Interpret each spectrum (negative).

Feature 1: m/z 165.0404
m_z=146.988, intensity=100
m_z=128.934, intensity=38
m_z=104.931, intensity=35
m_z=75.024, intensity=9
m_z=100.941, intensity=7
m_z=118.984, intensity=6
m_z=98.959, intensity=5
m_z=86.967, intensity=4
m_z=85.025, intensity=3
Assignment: Ion formula probably C5H9O6-. Much of the strong signal is not assigned to this ion. Retention time: 12.4 min. Energy setting: 35.

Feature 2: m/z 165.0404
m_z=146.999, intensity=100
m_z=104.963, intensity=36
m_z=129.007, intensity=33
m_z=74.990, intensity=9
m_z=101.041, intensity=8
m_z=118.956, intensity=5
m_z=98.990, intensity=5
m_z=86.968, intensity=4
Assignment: Ion formula probably C5H9O6-. A better scan would help confirm this. Much of the strong signal is not assigned to this ion. Retention time: 12.4 min. Energy setting: 35.

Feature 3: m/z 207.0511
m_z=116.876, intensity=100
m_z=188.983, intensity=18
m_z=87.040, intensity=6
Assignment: Ion formula probably C7H11O7-. Much of the strong signal is not assigned to this ion. Retention time: 12.9 min. Energy setting: 35.

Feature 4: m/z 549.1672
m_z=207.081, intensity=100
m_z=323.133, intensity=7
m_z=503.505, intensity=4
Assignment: Ion formula probably C19H33O18-. A better scan would help confirm this. Retention time: 13.3 min. Energy setting: 35.

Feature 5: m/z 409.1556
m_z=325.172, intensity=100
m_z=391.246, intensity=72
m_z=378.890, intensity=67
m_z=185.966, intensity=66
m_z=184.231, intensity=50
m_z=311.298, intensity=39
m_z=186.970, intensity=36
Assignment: Ion formula probably C17H30ClN2O5S-. Much of the strong signal is not assigned to this ion. Retention time: 12.4 min. Energy setting: 35.

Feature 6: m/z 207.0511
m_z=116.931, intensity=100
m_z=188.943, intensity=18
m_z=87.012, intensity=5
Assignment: Ion formula probably C7H11O7-. Much of the strong signal is not assigned to this ion. Retention time: 12.9 min. Energy setting: 35.

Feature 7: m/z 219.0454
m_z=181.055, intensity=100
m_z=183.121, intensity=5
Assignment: Ion formula probably C6H14ClO6-. The selected precursor is its M+2 isotope peak. The spectrum may be mixed. Retention time: 12.3 min. Energy setting: 35.

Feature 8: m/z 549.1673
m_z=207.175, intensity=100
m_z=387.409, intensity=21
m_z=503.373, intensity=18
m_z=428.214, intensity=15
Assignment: Ion formula probably C19H33O18-. Estimated probability 0.86. Retention time: 13.2 min. Energy setting: 35.
Annotated peaks: 207.175 C14H23O-

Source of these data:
Listed for the study as a whole: Petroselinum crispum, blank sample
Instrument: LTQ-FT (Thermo Fisher Scientific)
This injection: treatment: greenhouse grown, 34S labeled; tissue: shoot; cultivar: Paramount
Data set: LC-MS analysis of parsley
Repository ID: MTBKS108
